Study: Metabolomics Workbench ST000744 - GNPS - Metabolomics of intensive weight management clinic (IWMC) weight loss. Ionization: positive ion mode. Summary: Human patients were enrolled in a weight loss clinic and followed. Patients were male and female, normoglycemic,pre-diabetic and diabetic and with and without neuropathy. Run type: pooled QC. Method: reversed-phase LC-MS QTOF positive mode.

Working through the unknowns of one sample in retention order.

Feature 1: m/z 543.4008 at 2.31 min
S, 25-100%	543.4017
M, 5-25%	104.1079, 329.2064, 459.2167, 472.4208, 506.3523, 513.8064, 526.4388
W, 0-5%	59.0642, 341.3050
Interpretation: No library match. Formula: undetermined. By mass alone: 104.1079 C5H14NO+.

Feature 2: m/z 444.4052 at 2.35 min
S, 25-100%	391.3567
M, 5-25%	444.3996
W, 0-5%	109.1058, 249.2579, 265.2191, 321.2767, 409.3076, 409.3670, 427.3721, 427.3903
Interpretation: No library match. Formula candidates: C26H54NO4+ 0.51. Under C26H54NO4+: peaks explained: 409.3670 C26H49O3+, 391.3567 C26H47O2+.

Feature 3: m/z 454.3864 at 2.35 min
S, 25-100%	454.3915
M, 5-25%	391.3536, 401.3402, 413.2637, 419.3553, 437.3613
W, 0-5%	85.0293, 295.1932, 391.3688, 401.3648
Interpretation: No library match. Formula: undetermined. Mass differences fit NH3 to 437.3613. By mass alone: 85.0293 C4H5O2+.
